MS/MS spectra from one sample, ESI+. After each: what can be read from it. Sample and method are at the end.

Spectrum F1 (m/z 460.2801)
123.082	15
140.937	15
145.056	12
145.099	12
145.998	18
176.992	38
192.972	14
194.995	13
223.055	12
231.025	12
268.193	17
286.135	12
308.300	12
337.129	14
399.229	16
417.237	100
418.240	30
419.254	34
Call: A weak lead: LPE O-16:1, C21H44NO6P, [M+Na]+. Estimated probability 0.64. Retention 415 s.
Assigned peaks: 417.237 C19H39NaO6P+ (C2H5N lost); 399.229 C19H37NaO5P+ (C2H7NO lost); 176.992 C3H7NaO5P+; 145.998 C2H6NNaO3P+

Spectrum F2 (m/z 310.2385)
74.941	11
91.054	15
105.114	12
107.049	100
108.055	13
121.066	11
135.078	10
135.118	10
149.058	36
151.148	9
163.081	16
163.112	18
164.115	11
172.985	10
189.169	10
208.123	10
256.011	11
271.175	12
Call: The ion is C18H32NO3+. Retention 453 s.

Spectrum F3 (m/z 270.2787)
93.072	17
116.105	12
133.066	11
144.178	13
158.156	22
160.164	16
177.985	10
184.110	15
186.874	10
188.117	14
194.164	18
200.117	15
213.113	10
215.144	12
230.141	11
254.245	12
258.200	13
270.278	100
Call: Tentative composition C17H36NO+. Much of the strong signal is not assigned to this ion. Retention 518 s.

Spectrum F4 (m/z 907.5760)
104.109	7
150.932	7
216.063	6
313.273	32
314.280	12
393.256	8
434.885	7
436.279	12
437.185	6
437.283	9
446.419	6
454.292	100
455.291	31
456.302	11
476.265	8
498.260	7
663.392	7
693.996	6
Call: Tentative composition C42H89N2O14P2+. Estimated probability 0.79. Retention 407 s.
Assigned peaks: 454.292 C21H45NO7P+; 446.419 C26H56NO4+; 313.273 C19H37O3+; 216.063 C5H15NO6P+

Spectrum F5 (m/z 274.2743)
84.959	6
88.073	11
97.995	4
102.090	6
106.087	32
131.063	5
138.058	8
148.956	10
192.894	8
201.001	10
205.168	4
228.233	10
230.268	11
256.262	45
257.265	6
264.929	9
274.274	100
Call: Ion C16H36NO2+, likely [M+H]+ of C16H35NO2; structure open. Retention 337 s.

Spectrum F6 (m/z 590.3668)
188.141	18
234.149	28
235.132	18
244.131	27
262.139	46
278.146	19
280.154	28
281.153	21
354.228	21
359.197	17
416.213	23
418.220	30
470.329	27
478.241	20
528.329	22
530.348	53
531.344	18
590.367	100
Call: Mass differences fit C2H4O2 to 530.348. Retention 530 s.

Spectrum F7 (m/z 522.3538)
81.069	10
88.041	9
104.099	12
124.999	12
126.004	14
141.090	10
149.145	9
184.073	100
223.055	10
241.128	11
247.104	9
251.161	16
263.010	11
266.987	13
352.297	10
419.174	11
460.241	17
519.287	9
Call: Tentative composition C26H53NO7P+. Estimated probability 0.86. Retention 413 s.
Assigned peaks: 352.297 C18H43NO3P+; 184.073 C5H15NO4P+; 141.090 C8H13O2+; 124.999 C2H6O4P+

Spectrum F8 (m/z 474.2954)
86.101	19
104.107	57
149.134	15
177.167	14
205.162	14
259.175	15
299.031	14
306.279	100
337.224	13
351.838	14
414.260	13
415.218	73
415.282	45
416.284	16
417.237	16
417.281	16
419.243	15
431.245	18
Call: A weak lead: LPC O-14:1, C22H46NO6P, [M+Na]+. Retention 382 s.

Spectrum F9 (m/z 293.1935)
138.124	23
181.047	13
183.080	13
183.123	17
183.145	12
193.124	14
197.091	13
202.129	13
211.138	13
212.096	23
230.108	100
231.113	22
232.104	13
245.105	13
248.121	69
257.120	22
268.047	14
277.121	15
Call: No confident match or formula. Retention 248 s.

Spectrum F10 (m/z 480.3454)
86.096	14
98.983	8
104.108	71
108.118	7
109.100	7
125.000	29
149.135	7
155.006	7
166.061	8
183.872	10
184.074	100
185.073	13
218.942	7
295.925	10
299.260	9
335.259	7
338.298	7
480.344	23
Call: A weak lead: LPC O-16:1, C24H50NO6P, [M+H]+. Estimated probability 0.57. Retention 389 s.
Assigned peaks: 480.344 C24H51NO6P+ precursor; 335.259 C21H35O3+; 184.074 C5H15NO4P+; 125.000 C2H6O4P+; 109.100 C8H13+; 104.108 C5H14NO+; 98.983 H4O4P+; 86.096 C5H12N+

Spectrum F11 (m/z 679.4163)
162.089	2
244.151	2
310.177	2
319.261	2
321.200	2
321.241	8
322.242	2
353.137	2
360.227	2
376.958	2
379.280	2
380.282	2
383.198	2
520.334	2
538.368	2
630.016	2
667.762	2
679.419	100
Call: Tentative composition C39H60NaO8+. Another ion of the same compound would help confirm this. Retention 515 s.

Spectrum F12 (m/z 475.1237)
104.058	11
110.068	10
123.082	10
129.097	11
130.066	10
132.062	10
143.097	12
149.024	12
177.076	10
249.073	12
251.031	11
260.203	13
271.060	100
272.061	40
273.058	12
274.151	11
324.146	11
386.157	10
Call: Small ions: 130.066 C9H8N+. Retention 267 s.

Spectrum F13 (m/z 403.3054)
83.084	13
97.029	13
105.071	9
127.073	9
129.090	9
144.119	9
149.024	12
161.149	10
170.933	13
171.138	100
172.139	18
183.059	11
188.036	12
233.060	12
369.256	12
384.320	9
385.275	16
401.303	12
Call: [M+H]+ of C22H42O6; a weak lead is Triethylene glycol bis(2-ethylhexanoate), CCCCC(CC)C(=O)OCCOCCOCCOC(=O)C(CC)CCCC or something close to it. Retention 523 s.

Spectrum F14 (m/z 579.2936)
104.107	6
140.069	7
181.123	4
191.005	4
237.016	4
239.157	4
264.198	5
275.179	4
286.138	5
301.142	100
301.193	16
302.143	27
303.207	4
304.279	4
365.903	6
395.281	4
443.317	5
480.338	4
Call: Tentative composition C32H44NaO8+. A better scan would help confirm this. Estimated probability 0.81. Retention 449 s.
Assigned peaks: 443.317 C28H43O4+; 395.281 C23H39O5+; 181.123 C11H17O2+

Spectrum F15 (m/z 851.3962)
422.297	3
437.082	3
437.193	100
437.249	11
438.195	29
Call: Tentative composition C48H60NaO12+. A better scan would help confirm this. Estimated probability 0.77. Retention 373 s.
Assigned peaks: 437.193 C24H30NaO6+

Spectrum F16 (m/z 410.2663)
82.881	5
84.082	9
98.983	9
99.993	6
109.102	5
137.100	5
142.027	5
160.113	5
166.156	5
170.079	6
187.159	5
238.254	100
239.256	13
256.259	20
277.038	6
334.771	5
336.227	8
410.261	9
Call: Probably LPE O-14:1, C19H40NO6P, as [M+H]+. Estimated probability 0.74. Retention 379 s.
Assigned peaks: 238.254 C16H32N+; 142.027 C2H9NO4P+; 98.983 H4O4P+; 84.082 C5H10N+

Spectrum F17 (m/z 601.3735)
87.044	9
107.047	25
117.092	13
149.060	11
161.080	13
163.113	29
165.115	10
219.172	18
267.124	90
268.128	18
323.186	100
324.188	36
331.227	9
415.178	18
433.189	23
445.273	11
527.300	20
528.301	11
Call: Ion C35H53O8+, likely [M+H]+ of C35H52O8; structure open. Likely class: Benzene and substituted derivatives. Estimated probability 0.75. Retention 516 s.
Possible structures for C35H52O8 [M+H]+ (probability): CC(C)(C)c1cc(CCC(=O)OCC(CO)(CO)COC(=O)CCc2cc(C(C)(C)C)c(O)c(C(C)(C)C)c2)ccc1O (in silico), p=12%; none of these, p=88%
Assigned peaks: 527.300 C31H43O7+ (C4H10O lost); 331.227 C21H31O3+; 323.186 C18H27O5+; 267.124 C14H19O5+; 161.080 C7H13O4+; 149.060 C9H9O2+; 117.092 C6H13O2+; 87.044 C4H7O2+

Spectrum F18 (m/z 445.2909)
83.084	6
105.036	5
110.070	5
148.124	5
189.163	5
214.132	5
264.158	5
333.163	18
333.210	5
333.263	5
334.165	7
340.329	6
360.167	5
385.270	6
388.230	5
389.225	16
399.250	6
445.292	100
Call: Tentative composition C25H42NaO5+. Another ion of the same compound would help confirm this. Retention 543 s.

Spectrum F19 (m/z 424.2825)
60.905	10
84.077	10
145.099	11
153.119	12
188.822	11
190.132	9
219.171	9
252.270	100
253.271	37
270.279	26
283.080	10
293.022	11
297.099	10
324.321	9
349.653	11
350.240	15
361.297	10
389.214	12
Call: Tentative composition C20H43NO6P+. Retention 399 s.

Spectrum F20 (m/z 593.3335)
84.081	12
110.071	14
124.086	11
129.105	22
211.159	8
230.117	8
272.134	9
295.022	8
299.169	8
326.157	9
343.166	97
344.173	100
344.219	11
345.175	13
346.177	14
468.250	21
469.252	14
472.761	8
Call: Ion C33H45N4O6+, likely [M+H]+ of C33H44N4O6; structure open. Likely class: Tetrapyrroles and derivatives. A better scan would help confirm this. Estimated probability 0.81. Retention 270 s.
Possible structures for C33H44N4O6 [M+H]+ (probability): CCC1=C(C)C(=O)NC1CC1=NC(=Cc2[nH]c(CC3NC(=O)C(CC)C3C)c(C)c2CCC(=O)O)C(CCC(=O)O)=C1C (in silico), p=10%; CCC=C(C)C(Cc1[nH]c(C=C2N=C(CC3NC(=O)C(C)=C3CC)C(C)=C2CCC(=O)O)c(CCC(=O)O)c1C)NC=O, p=3%; none of these, p=87%
Assigned peaks: 468.250 C26H34N3O5+; 344.219 C16H30N3O5+; 344.173 C19H24N2O4+•; 343.166 C19H23N2O4+; 230.117 C14H16NO2+; 124.086 C6H10N3+; 110.071 C5H8N3+; 84.081 C5H10N+

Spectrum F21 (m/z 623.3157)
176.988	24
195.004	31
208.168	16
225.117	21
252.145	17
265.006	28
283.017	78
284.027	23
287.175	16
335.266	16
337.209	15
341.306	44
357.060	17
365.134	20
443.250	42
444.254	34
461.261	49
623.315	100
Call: A weak lead: LPI 18:0, C27H53O12P, [M+Na]+. Retention 438 s.

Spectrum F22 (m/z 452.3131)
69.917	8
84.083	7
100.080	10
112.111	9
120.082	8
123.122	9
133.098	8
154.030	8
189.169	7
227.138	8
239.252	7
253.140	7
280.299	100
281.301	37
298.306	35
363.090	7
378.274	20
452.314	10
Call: Tentative composition C22H47NO6P+. Retention 437 s.

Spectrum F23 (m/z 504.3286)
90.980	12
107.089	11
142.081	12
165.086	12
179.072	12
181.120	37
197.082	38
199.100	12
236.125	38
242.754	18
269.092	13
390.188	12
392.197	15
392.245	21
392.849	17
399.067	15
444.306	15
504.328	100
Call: Tentative composition C27H47NNaO6+. A better scan would help confirm this. Estimated probability 0.66. Retention 525 s.
Assigned peaks: 504.328 C27H47NNaO6+ precursor; 444.306 C25H43NNaO4+ (C2H4O2 lost); 392.245 C22H34NO5+; 390.188 C19H29NNaO6+; 236.125 C11H19NNaO3+; 199.100 C13H13NO+•; 197.082 C10H13O4+; 181.120 C9H18NaO2+; 179.072 C13H9N+•

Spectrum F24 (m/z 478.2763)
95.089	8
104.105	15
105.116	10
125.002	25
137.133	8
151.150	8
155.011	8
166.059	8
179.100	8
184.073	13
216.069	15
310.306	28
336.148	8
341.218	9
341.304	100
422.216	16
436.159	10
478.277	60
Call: Small ions: 137.133 C10H17+. Retention 444 s.

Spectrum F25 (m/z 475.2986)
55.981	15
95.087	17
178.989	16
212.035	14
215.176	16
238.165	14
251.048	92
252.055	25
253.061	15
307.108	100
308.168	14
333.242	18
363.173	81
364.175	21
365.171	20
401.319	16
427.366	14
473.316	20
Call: Tentative composition C28H44O4P+. Retention 522 s.

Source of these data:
Organism: Mus musculus
Mass spectrometer: maXis
Sex: female
Method: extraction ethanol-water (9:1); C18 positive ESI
Genotype: specific pathogen free
Extract: ethanol-water (9:1)
Health: healthy
Data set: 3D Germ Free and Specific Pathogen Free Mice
